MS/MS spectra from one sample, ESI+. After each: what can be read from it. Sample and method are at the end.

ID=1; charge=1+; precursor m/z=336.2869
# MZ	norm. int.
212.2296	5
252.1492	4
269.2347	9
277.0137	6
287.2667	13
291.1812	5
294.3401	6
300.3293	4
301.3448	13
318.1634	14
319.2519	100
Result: Ion formula probably C21H38NO2+. Eluted at 32.0 min.

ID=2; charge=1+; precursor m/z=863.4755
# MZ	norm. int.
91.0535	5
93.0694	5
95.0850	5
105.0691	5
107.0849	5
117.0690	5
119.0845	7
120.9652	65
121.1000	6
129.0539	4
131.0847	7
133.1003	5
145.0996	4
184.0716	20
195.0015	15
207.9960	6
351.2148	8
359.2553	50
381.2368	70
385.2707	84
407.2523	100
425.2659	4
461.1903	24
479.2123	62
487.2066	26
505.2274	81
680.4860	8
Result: Low-mass fragments fit 133.1003 C10H13+, 131.0847 C10H11+, 121.1000 C9H13+, 119.0845 C9H11+, 117.0690 C9H9+, 95.0850 C7H11+, 93.0694 C7H9+, 91.0535 C7H7+. Eluted at 31.2 min.

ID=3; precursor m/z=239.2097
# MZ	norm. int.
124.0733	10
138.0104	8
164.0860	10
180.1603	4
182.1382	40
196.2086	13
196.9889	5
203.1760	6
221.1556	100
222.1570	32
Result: Composition C14H27N2O+; not identified further. This scan alone may not settle the call. Some main peaks are unassigned, so the spectrum may be mixed. Eluted at 32.0 min.

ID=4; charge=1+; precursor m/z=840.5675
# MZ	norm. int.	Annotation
183.9911	34	C7H5O4P+•
482.2787	4
505.2793	5
506.2393	6
655.5438	100	C39H75O7+
781.5958	7
782.6737	5
822.5411	26
Result: Ion formula probably C46H83NO10P+. Eluted at 30.6 min.

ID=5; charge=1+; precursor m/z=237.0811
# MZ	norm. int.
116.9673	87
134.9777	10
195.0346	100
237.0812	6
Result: Likely calcium adduct ion: CaC8H21O3S+. Estimated probability 0.93. Eluted at 31.1 min.

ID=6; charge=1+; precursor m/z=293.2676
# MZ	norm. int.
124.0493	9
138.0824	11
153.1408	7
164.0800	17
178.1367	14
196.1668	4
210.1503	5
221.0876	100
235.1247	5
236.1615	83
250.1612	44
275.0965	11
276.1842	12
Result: Composition C17H33N4+; not identified further. This scan alone may not settle the call. Some main peaks are unassigned, so the spectrum may be mixed. Eluted at 30.5 min.

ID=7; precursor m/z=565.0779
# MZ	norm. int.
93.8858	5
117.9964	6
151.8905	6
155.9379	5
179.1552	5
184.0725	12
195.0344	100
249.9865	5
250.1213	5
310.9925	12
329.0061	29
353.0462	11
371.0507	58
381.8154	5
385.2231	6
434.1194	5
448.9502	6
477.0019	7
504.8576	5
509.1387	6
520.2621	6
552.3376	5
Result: Formula candidates: C16H27N2O16P2+ (score 0.64, explains 72%). Top candidate: [M+H]+ of C16H26N2O16P2. Assuming C16H27N2O16P2+: main product ions: 448.9502 C10H11O16P2+, 371.0507 C15H16O9P+, 353.0462 C8H18O13P+, 249.9865 C3H10NO8P2+, 184.0725 C5H15NO4P+. Eluted at 31.7 min.

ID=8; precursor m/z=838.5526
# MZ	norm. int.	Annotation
184.0753	6	C12H10NO+
652.5489	4	C39H74NO6+
653.5576	100	C40H78O4P+
654.3314	4
740.5277	5
779.5697	20
780.4159	7
820.5240	15
Result: Ion formula probably C46H81NO10P+. Likely class: Glycerophospholipids. Estimated probability 0.58. Eluted at 30.7 min.

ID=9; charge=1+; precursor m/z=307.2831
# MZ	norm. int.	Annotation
98.0958	50	C6H12N+
112.1111	5	C7H14N+
138.1267	100	C9H16N+
139.1220	4	C8H15N2+
153.1374	40	C9H17N2+
178.1577	83	C12H20N+
179.1529	7	C11H19N2+
193.1684	17	C12H21N2+
195.1842	5	C12H23N2+
218.1887	4	C15H24N+ (loss of C3H11N3)
235.2144	8	C15H27N2+ (loss of C3H8N2)
250.2259	36	C15H28N3+ (loss of C3H7N)
290.2575	9	C18H32N3+ (loss of NH3)
Result: Tentatively CCC1CC(=NN=C2CC(C)(C)NC(C)(C)C2)CC(C)(C)N1 or a related isomer (C18H34N4, [M+H]+). Estimated probability 0.51. Eluted at 31.9 min.
Chance of each structure for C18H34N4 [M+H]+: CC1(C)CC(=NN=C2CC(C)(C)NC(C)(C)C2)CC(C)(C)N1 22% | CCC1CC(=NN=C2CC(C)(C)NC(C)(C)C2)CC(C)(C)N1 9% | none of these 69%

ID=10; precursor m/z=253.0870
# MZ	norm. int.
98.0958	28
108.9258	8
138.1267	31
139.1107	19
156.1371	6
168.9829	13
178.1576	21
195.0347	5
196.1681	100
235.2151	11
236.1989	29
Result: Low-mass fragments fit 139.1107 C9H15O+. Eluted at 31.5 min.

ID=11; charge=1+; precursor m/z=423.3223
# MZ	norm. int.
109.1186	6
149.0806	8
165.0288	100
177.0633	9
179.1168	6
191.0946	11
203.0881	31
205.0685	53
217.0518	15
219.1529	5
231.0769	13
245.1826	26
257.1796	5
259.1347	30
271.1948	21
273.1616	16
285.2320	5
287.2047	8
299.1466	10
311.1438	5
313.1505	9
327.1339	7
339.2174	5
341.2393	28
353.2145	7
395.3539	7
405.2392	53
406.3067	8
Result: Composition C29H43O2+; not identified further. This scan alone may not settle the call. Some main peaks are unassigned, so the spectrum may be mixed. Eluted at 31.3 min.

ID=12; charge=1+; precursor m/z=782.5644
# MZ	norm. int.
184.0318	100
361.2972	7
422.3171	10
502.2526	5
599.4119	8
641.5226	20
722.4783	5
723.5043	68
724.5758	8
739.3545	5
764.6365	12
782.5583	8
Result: Ion formula probably C44H81NO8P+. This scan alone may not settle the call. Eluted at 31.1 min.

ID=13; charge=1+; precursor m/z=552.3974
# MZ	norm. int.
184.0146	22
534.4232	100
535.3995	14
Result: Composition C28H59NO7P+; not identified further. This scan alone may not settle the call. Some main peaks are unassigned, so the spectrum may be mixed. Eluted at 30.8 min.

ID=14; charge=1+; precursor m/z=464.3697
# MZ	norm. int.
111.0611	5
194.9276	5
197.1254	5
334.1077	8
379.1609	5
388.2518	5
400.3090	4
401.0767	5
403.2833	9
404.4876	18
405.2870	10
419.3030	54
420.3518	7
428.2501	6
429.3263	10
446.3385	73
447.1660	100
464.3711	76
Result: Ion formula probably C28H50NO4+. This scan alone may not settle the call. Eluted at 31.5 min.

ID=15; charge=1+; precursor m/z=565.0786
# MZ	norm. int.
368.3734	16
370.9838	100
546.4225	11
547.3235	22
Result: Ion formula probably C16H27N2O16P2+. Eluted at 30.7 min.

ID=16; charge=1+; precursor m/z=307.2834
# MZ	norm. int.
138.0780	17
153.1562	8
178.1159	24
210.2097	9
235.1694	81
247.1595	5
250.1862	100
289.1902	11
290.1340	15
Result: Composition C18H35N4+; not identified further. This scan alone may not settle the call. Some main peaks are unassigned, so the spectrum may be mixed. Eluted at 30.7 min.

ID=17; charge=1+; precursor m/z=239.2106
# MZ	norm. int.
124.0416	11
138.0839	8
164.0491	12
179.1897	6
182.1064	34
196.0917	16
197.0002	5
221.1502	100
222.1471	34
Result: Composition C14H27N2O+; not identified further. This scan alone may not settle the call. Some main peaks are unassigned, so the spectrum may be mixed. Eluted at 30.9 min.

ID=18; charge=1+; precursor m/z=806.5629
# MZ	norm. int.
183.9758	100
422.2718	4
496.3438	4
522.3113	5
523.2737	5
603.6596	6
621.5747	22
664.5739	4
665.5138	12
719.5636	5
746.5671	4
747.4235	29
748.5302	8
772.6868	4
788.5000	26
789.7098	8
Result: Ion formula probably C46H81NO8P+. Estimated probability 0.59. Eluted at 30.5 min.

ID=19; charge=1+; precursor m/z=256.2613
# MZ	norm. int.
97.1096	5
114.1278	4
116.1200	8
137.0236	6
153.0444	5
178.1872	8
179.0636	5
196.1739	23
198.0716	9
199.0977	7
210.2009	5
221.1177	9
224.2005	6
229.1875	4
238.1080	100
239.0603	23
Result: Ion formula probably C16H34NO+. Some main peaks are unassigned, so the spectrum may be mixed. Eluted at 31.9 min.

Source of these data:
Sample origin: Mus musculus
Preparation in this study: Modified Folch chloroform-methanol-water extraction; lipid layer in methanol; nanoUPLC HSS T3 column, 90 min gradient; Velos Orbitrap, HCD and CID, positive mode.
Sample: method: LC-MS/MS lipidomics, HSS T3 column, Velos Orbitrap, positive mode; strain: C57BL/6J; material: lung
Title: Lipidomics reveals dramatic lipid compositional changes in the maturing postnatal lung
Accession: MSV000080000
